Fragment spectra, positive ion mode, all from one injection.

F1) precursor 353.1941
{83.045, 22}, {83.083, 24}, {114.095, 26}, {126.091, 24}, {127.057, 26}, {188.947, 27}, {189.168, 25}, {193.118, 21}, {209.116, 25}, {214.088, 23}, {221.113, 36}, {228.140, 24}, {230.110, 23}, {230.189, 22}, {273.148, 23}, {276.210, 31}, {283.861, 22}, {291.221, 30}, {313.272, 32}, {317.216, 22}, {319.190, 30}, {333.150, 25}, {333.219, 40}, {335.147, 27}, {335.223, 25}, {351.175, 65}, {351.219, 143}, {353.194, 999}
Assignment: Best ion formula, uncertain: C17H30NaO6+. This ion alone may not settle the call. Retention time: 275 s.

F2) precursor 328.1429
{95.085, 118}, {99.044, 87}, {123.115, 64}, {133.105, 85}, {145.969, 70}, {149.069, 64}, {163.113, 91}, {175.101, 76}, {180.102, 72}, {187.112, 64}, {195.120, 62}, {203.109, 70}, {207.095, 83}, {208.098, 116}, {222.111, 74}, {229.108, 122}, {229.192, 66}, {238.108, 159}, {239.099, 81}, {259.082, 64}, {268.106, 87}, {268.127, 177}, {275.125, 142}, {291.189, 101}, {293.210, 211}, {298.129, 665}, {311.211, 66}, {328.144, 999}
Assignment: Fragments with one fitting formula: 99.044 C5H7O2+, 95.085 C7H11+. Retention time: 263 s.

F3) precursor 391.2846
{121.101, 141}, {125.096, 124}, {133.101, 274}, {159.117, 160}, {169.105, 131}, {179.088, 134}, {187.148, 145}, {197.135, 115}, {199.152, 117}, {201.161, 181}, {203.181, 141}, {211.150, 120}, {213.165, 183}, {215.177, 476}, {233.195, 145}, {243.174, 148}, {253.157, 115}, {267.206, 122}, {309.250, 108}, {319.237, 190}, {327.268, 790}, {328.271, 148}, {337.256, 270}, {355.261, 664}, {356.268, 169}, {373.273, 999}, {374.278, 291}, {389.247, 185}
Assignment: The ion is C24H39O4+. This scan alone may not settle the call. Retention time: 280 s.

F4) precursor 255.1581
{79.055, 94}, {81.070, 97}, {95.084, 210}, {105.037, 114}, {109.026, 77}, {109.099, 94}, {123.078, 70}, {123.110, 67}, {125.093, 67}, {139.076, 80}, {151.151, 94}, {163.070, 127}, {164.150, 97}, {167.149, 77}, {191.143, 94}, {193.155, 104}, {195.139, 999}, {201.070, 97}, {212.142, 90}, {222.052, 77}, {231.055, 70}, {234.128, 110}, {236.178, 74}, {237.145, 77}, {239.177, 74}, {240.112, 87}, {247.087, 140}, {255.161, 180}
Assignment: The ion is C14H23O4+. This scan alone may not settle the call. Estimated probability 0.91. Retention time: 261 s.

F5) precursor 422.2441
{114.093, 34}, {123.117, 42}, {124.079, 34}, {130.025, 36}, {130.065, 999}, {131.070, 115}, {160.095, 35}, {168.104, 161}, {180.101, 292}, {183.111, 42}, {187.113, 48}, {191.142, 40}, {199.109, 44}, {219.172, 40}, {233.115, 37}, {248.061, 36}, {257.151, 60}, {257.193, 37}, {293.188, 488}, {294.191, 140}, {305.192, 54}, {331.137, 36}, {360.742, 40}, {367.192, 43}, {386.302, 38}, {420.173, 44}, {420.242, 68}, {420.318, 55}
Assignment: Fragments: 187.113 C13H15O+, 180.101 C10H14NO2+, 130.065 C9H8N+. Ion C25H32N3O3+, likely [M+H]+ of C25H31N3O3; structure open. Estimated probability 0.83. Retention time: 266 s.

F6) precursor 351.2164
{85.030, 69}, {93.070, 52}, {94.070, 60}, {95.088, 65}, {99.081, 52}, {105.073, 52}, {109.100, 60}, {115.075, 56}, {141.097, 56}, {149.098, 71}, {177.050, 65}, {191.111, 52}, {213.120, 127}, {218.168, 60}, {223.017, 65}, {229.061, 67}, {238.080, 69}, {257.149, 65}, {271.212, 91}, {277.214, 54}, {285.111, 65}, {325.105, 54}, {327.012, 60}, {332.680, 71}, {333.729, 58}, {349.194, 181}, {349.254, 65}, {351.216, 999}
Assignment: Fragment formulas: 115.075 C6H11O2+, 99.081 C6H11O+, 93.070 C7H9+. Best ion formula, uncertain: C20H31O5+. Retention time: 260 s.

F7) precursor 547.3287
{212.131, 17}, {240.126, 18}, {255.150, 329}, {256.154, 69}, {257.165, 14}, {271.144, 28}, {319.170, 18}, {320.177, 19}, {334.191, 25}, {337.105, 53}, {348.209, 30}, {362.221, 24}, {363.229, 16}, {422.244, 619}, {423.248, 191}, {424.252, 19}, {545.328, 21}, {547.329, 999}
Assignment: Assigned ions: 422.244 C25H32N3O3+, 271.144 C16H19N2O2+, 255.150 C16H19N2O+. Ion C32H43N4O4+, likely [M+H]+ of C32H42N4O4; structure open. Likely class: Tetrapyrroles and derivatives. Estimated probability 0.78. Retention time: 268 s.

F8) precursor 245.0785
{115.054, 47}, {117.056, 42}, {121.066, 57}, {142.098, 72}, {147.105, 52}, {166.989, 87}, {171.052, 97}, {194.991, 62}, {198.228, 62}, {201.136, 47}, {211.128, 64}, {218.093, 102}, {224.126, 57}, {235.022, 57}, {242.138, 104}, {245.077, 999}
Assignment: Best ion formula, uncertain: C12H14NaO4+. This scan alone may not settle the call. Retention time: 272 s.

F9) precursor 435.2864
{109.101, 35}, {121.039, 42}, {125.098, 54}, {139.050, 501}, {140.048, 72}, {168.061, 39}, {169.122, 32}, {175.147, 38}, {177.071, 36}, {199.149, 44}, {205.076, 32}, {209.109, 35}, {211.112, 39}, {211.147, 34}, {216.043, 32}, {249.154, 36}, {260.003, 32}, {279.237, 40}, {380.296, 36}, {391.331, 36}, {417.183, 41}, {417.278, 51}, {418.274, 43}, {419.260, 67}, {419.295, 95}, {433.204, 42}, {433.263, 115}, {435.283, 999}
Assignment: Fragments with one fitting formula: 169.122 C10H17O2+, 139.050 C6H7N2O2+, 109.101 C8H13+. Retention time: 278 s.

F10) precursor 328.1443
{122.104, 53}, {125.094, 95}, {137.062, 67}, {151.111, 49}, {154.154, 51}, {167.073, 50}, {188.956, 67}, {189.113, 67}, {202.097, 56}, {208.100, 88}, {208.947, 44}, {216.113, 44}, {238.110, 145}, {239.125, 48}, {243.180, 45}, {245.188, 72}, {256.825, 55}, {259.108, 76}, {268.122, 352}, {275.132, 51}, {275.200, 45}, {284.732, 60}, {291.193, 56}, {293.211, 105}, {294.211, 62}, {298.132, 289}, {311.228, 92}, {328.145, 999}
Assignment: Precursor loses CH2O to 298.132, C2H4O2 to 268.122. Retention time: 265 s.

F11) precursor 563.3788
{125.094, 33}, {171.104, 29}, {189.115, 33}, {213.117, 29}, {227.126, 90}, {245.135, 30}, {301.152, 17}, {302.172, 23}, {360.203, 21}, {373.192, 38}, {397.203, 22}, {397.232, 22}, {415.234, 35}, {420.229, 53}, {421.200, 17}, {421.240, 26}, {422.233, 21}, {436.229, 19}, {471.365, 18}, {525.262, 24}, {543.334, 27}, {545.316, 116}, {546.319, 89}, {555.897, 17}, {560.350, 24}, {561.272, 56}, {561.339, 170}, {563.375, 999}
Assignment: The ion is C27H56NaO10+. This ion alone may not settle the call. Retention time: 276 s.

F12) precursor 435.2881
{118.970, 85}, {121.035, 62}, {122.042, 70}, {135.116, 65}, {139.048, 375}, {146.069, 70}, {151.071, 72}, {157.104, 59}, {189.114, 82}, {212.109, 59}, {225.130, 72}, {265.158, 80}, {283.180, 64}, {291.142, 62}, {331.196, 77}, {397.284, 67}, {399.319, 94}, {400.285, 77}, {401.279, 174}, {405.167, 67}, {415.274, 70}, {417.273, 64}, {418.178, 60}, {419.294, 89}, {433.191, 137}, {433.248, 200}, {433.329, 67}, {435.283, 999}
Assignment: Fragments with one fitting formula: 135.116 C10H15+. Retention time: 279 s.

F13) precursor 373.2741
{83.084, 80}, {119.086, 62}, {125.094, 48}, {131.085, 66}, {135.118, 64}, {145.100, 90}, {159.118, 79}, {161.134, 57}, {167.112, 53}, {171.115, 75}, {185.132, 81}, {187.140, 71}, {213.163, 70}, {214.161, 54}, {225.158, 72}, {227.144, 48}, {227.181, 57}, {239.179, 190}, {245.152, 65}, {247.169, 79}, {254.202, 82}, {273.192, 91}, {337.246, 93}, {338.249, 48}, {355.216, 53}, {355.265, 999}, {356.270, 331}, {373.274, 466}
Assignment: Main product ions: 239.179 C18H23+, 185.132 C14H17+, 145.100 C11H13+. The ion is C24H37O3+. Retention time: 271 s.

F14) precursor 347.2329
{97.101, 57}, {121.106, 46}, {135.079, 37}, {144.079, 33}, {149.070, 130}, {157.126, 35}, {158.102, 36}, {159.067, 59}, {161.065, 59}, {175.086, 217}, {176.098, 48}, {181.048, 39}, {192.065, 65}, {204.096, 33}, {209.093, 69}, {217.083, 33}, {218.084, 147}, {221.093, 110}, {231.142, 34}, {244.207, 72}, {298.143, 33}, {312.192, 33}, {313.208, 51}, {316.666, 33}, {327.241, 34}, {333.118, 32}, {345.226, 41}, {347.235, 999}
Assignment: Main product ions: 192.065 C10H10NO3+, 175.086 C10H11N2O+, 149.070 C8H9N2O+, 135.079 C9H11O+, 97.101 C7H13+. Best ion formula, uncertain: C20H31N2O3+. Retention time: 274 s.

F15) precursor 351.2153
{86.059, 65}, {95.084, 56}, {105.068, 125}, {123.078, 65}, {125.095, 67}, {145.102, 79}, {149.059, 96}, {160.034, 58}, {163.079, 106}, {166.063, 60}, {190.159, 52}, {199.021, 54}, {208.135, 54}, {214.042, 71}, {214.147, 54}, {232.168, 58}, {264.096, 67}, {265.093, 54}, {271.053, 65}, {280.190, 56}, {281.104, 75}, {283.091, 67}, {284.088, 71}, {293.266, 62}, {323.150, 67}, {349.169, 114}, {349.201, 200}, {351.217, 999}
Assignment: Best ion formula, uncertain: C20H31O5+. This scan alone may not settle the call. Retention time: 259 s.

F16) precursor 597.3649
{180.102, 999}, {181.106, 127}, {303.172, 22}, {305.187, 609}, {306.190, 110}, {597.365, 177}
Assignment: Main product ions: 305.187 C17H25N2O3+, 180.102 C10H14NO2+. [M+H]+ of C33H48N4O6, probably Stercobilinogen, CCC1C(=O)NC(Cc2[nH]c(Cc3[nH]c(CC4NC(=O)C(C)C4CC)c(C)c3CCC(=O)O)c(CCC(=O)O)c2C)C1C. Likely class: Tetrapyrroles and derivatives. Estimated probability 0.72. Retention time: 281 s.
Possible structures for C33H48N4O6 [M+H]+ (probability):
Stercobilinogen, CCC1C(=O)NC(Cc2[nH]c(Cc3[nH]c(CC4NC(=O)C(C)C4CC)c(C)c3CCC(=O)O)c(CCC(=O)O)c2C)C1C 0.72
other 0.28

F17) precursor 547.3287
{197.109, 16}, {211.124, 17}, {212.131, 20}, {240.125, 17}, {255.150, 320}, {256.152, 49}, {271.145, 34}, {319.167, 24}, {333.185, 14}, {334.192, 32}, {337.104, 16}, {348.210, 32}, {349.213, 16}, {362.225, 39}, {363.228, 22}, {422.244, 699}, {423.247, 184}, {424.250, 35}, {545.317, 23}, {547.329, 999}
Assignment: Ion C32H43N4O4+, likely [M+H]+ of C32H42N4O4; structure open. Likely class: Tetrapyrroles and derivatives. Estimated probability 0.79. Retention time: 267 s.

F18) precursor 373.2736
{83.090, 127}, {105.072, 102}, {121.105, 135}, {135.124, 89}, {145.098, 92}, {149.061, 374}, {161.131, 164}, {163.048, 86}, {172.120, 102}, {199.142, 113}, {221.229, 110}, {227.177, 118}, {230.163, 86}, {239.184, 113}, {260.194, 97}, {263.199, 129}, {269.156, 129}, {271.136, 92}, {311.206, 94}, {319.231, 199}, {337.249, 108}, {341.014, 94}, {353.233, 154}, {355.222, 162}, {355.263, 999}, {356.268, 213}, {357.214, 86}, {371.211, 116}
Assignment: Fragments: 355.263 C24H35O2+, 263.199 C17H27O2+. The ion is C24H37O3+. Retention time: 273 s.

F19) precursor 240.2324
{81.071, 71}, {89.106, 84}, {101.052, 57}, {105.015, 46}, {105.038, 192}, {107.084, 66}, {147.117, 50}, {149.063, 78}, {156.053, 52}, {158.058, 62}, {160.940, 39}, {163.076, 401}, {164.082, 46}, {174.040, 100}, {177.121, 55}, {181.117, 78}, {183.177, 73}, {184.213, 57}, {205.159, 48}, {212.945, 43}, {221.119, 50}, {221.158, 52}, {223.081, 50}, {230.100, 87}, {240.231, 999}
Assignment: Best ion formula, uncertain: C15H30NO+. Possibly formed in the source. Retention time: 271 s.

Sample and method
Organism: Homo sapiens
Acquired on: maXis
Study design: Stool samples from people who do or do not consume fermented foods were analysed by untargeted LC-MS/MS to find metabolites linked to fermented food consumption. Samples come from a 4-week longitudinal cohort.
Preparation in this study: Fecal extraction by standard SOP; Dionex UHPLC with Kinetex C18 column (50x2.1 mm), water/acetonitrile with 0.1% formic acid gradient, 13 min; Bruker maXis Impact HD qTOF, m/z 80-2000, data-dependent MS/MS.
Material: feces
Project: Danone fermentation study
Repository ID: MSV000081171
